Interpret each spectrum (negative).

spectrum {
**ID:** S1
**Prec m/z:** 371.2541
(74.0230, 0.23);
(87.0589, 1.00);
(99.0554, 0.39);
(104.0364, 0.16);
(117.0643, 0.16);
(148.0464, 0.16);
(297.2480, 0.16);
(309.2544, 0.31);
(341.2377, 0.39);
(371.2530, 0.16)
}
Composition C19H35N2O5-; not identified further. This scan alone may not settle the call. Some main peaks are unassigned, so the spectrum may be mixed. Elutes at 3.1 min.

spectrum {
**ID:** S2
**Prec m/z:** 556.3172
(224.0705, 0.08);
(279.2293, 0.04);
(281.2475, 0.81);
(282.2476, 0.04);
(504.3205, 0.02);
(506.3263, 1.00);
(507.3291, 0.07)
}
Composition C26H52ClNO7P-; not identified further. Elutes at 3.1 min.

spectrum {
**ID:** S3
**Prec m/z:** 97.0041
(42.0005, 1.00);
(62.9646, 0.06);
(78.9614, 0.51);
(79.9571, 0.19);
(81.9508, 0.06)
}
Reads as inorganic or metal-containing ion. Elutes at 3.0 min.

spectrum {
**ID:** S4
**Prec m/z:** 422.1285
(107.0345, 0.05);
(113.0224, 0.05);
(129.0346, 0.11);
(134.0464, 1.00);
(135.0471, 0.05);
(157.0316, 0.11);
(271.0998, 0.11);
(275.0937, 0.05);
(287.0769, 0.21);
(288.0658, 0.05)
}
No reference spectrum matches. No confident formula. Elutes at 2.9 min.

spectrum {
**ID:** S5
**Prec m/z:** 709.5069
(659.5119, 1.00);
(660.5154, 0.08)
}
Ion formula probably C37H75ClN2O6P-. Another ion of the same compound would help confirm this. Elutes at 2.9 min.

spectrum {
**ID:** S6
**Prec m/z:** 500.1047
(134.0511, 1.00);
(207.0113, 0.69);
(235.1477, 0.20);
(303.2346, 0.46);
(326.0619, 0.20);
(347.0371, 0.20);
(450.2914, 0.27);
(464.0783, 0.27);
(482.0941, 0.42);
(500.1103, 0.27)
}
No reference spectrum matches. No confident formula. Neutral losses: H2O to 482.0941. Elutes at 2.9 min.

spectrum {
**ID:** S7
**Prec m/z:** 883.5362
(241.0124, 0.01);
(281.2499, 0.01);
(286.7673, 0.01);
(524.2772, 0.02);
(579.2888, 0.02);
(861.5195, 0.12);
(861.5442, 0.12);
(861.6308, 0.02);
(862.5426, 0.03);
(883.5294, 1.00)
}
Ion formula probably C45H81NaO13P-. Another ion of the same compound would help confirm this. Elutes at 3.1 min.

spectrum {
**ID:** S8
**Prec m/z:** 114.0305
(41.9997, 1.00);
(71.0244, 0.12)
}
Composition C3H4N3O2-; not identified further. This scan alone may not settle the call. Elutes at 3.0 min.

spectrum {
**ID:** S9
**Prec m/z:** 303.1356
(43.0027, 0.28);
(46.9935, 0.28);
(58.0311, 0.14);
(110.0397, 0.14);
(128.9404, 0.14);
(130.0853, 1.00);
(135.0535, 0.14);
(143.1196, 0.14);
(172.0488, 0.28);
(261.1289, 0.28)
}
Ion formula probably C13H23N2O4S-. This scan alone may not settle the call. Some main peaks are unassigned, so the spectrum may be mixed. The spectrum may be mixed. Elutes at 3.1 min.

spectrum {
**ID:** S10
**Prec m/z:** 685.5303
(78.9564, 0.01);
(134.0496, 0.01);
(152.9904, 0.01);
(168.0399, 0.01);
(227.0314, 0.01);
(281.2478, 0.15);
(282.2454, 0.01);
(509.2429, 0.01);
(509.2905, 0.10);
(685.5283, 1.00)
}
Likely the lipid SM 33:2;O2 (C38H75N2O6P, [M-H]-). This scan alone may not settle the call. Elutes at 2.9 min.
Assigned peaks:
281.2478 = C18H33O2-
685.5283 = precursor

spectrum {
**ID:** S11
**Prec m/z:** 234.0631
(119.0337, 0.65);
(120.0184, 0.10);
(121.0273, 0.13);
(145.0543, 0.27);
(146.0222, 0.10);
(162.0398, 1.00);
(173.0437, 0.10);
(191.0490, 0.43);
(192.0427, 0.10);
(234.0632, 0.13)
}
Composition C9H8N5O3-; not identified further. Some main peaks are unassigned, so the spectrum may be mixed. Elutes at 3.0 min.

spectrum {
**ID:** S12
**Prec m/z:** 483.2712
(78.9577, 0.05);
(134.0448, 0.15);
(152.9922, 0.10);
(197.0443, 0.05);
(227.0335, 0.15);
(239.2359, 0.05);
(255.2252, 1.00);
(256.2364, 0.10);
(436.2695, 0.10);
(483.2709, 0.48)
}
Likely the lipid LPG 16:0 (C22H45O9P, [M-H]-). Elutes at 3.0 min.
Assigned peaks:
197.0443 = C9H9O5-
239.2359 = C16H31O-
483.2709 = precursor

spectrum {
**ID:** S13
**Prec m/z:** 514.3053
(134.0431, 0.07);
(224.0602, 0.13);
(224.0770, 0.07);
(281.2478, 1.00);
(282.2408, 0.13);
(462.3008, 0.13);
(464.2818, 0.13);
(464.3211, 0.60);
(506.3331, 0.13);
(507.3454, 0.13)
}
Ion formula probably C24H50ClNO6P-. This scan alone may not settle the call. Elutes at 2.9 min.

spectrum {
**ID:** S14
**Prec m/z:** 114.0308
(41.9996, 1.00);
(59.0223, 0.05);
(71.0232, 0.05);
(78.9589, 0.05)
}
Composition C3H4N3O2-; not identified further. This scan alone may not settle the call. Elutes at 3.0 min.

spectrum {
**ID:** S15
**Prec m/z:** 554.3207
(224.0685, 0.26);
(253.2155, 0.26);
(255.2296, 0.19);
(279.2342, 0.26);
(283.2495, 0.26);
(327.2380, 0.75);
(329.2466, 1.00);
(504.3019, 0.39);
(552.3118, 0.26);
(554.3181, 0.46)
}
Tentatively the lipid LPE 22:2 (C27H52NO7P, [M+Na-2H]-). Another ion of the same compound would help confirm this. Elutes at 3.1 min.
Assigned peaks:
279.2342 = C18H31O2-
554.3181 = precursor

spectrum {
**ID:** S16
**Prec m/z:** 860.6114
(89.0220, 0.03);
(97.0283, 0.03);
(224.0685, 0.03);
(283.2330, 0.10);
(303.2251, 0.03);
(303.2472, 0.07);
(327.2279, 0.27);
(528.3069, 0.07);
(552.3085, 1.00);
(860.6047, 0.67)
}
Ion formula probably C46H86NO13-. This scan alone may not settle the call. Some main peaks are unassigned, so the spectrum may be mixed. The spectrum may be mixed. Elutes at 3.1 min.

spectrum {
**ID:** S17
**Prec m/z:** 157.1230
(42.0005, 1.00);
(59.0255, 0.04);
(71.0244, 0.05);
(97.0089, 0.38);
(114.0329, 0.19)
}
Ion C9H17O2-, likely [M-H]- of C9H18O2; structure open. Some main peaks are unassigned, so the spectrum may be mixed. The spectrum may be mixed. Elutes at 3.1 min.

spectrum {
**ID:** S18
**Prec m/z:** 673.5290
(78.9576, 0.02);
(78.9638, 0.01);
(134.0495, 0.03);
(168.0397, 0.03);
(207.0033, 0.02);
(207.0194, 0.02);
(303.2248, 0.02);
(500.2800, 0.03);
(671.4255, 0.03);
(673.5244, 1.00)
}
Tentatively the lipid SM 32:1;O2 (C37H75N2O6P, [M-H]-). Elutes at 2.9 min.

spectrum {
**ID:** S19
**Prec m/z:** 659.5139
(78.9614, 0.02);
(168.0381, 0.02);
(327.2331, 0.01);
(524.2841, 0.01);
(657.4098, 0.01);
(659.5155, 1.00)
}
Composition C36H72N2O6P-; not identified further. Elutes at 2.9 min.

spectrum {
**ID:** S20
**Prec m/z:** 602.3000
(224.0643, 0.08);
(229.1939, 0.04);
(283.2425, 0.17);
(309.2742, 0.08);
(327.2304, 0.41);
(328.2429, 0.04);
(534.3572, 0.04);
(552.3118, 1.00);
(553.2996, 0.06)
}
Ion formula probably C30H50ClNO7P-. Elutes at 3.1 min.

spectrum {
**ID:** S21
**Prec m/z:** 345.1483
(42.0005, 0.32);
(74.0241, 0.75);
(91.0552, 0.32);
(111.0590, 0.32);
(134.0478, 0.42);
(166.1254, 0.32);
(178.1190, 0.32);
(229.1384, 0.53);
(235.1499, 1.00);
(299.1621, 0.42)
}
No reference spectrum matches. No confident formula. Small ions: 91.0552 C7H7-, 74.0241 C2H4NO2-. Often a marker: 74.0241 (glycinate); isomers are possible. Elutes at 2.9 min.

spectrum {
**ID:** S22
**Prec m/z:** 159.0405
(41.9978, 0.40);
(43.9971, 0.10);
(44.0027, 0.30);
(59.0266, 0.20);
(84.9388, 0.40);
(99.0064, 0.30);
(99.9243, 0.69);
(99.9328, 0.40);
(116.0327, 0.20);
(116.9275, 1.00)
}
Ion formula probably C5H7N2O4-. This scan alone may not settle the call. Some main peaks are unassigned, so the spectrum may be mixed. The spectrum may be mixed. Elutes at 3.0 min.

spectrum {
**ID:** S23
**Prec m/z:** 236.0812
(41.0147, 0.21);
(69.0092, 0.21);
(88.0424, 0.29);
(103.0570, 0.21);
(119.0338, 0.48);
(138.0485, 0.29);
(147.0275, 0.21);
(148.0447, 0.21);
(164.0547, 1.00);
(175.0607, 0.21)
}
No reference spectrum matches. No confident formula. Small ions: 69.0092 C2HN2O-. Elutes at 3.1 min.

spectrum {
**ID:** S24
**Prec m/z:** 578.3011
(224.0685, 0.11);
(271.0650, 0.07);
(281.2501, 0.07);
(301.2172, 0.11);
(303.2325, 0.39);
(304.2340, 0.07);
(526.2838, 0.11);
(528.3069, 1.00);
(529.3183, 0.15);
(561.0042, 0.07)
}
Ion C28H50ClNO7P-, likely [M+Cl]- of C28H50NO7P; structure open. Class: Glycerophospholipids. This scan alone may not settle the call. Elutes at 3.1 min.
Assigned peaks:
301.2172 = C20H29O2-
303.2325 = C20H31O2-

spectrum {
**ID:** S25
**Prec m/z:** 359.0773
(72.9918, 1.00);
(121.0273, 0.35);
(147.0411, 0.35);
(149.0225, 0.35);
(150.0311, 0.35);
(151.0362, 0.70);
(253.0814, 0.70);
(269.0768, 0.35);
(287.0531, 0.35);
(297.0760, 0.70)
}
Composition C18H15O8-; not identified further. This scan alone may not settle the call. Some main peaks are unassigned, so the spectrum may be mixed. Elutes at 3.1 min.

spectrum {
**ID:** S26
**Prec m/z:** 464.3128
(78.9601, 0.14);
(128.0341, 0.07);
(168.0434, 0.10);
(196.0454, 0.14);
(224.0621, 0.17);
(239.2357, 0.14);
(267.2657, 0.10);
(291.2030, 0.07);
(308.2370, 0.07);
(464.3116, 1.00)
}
Ion formula probably C23H47NO6P-. Elutes at 3.0 min.

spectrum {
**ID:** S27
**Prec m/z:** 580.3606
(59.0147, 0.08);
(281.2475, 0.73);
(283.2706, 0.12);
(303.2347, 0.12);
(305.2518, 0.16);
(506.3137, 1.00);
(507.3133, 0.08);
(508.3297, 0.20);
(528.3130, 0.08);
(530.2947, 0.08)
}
Ion formula probably C28H55NO9P-. Elutes at 3.0 min.

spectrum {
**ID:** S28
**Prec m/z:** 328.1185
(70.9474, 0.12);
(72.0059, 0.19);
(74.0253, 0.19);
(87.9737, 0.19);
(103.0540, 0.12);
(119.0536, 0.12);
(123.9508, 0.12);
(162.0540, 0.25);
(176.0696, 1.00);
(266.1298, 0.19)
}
Ion C18H18NO5-, likely [M-H]- of C18H19NO5; structure open. Elutes at 3.1 min.
Possible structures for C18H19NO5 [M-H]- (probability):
COc1ccc(C(C)N2CC34C=CC(O3)C(C(=O)O)C4C2=O)cc1: 35%
COc1cc2c(cc1O)CCNC2(Cc1ccc(O)cc1)C(=O)O: 6%
C=CCC(CO)=C1OC2CC(=O)N2C1C(=O)OCc1ccccc1: 4%
not listed: 55%
Assigned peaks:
74.0253 = C2H4NO2-
103.0540 = C8H7-

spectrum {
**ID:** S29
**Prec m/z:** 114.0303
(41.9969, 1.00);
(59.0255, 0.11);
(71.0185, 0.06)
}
Composition C3H4N3O2-; not identified further. This scan alone may not settle the call. Some main peaks are unassigned, so the spectrum may be mixed. Elutes at 3.0 min.

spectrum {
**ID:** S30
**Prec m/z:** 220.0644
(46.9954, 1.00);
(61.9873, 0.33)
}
Composition C8H14NO4S-; not identified further. Class: Carboxylic acids and derivatives. This scan alone may not settle the call. Elutes at 3.1 min.
Assigned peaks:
46.9954 = CH3S-

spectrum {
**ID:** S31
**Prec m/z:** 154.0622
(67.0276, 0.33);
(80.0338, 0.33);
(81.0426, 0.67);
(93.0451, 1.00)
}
Composition C6H8N3O2-; not identified further. This scan alone may not settle the call. Some main peaks are unassigned, so the spectrum may be mixed. Elutes at 3.0 min.

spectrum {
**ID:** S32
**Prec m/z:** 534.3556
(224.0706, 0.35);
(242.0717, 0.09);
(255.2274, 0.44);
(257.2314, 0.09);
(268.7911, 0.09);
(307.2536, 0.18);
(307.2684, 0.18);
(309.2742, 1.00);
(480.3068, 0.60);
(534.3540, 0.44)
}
Ion formula probably C27H53NO7P-. Another ion of the same compound would help confirm this. Elutes at 3.1 min.

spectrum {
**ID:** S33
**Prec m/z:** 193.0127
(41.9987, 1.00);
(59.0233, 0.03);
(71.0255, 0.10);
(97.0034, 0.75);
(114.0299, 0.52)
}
[M+Cl]- of C4H6N4O3, probably Allantoin, NC(=O)NC1N=C(O)N=C1O. Elutes at 3.0 min.
Possible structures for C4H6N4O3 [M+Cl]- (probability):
Allantoin, NC(=O)NC1N=C(O)N=C1O: 89%
not listed: 11%
Assigned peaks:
41.9987 = CNO- cyanate
71.0255 = C2H3N2O-
97.0034 = C3HN2O2- loss of CH5ClN2O
114.0299 = C3H4N3O2- loss of CH2ClNO

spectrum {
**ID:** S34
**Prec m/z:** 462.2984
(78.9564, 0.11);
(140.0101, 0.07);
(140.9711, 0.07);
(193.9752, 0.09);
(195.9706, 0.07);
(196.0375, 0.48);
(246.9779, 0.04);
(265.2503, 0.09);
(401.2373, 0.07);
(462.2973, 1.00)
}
Ion formula probably C23H45NO6P-. This scan alone may not settle the call. Elutes at 3.1 min.

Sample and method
Source: Homo sapiens
Acquired on: ABI Sciex 6600 TripleTOF
Study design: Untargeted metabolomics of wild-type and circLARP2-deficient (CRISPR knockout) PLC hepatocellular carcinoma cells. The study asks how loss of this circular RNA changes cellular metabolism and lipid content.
Genotype: circLARP2 knockout
Strain: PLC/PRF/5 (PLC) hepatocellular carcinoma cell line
Material: Cultured cells
Sample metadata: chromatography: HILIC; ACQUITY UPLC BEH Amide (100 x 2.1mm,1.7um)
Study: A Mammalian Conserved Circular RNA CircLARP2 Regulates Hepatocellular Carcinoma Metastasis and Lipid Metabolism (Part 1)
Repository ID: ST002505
